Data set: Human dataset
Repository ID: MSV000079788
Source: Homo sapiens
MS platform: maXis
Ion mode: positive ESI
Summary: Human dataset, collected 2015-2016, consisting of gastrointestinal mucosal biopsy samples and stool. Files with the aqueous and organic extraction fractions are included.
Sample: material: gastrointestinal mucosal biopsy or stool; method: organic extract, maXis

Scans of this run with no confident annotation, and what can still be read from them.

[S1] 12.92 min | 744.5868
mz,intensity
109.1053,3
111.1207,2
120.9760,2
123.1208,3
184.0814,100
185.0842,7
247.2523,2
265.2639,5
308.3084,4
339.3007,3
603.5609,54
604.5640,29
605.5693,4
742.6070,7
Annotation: Tentative composition C42H83NO7P+. A better scan would help confirm this.

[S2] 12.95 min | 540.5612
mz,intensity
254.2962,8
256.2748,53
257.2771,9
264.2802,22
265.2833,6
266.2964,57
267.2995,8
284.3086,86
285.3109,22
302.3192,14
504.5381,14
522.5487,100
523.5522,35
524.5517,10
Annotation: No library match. Formula: undetermined. Precursor loses H2O to 522.5487, 2 H2O to 504.5381.

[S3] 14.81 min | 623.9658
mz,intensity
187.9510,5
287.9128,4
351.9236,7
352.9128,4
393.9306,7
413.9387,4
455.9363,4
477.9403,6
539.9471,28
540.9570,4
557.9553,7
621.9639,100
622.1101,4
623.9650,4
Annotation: Reads as inorganic or metal-containing ion.

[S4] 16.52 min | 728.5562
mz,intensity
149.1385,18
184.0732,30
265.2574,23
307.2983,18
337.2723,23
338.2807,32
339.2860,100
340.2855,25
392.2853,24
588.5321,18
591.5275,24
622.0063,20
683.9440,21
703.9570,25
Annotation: Tentative composition C41H79NO7P+. Likely class: Glycerophospholipids.
Annotated peaks: 588.5321 = C38H70NO3+ loss of C3H9O4P; 340.2855 = C20H38NO3+; 339.2860 = C21H39O3+; 337.2723 = C21H37O3+; 307.2983 = C21H39O+

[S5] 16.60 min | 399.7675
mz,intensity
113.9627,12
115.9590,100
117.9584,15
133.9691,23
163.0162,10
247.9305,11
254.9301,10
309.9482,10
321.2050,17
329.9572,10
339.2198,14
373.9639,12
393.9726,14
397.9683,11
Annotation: Reads as inorganic or metal-containing ion. A better scan would help confirm this.

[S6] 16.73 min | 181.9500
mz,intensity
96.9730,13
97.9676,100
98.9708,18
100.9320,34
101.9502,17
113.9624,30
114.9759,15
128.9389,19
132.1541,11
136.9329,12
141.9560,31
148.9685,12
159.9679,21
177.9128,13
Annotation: Reads as inorganic or metal-containing ion. A better scan would help confirm this.
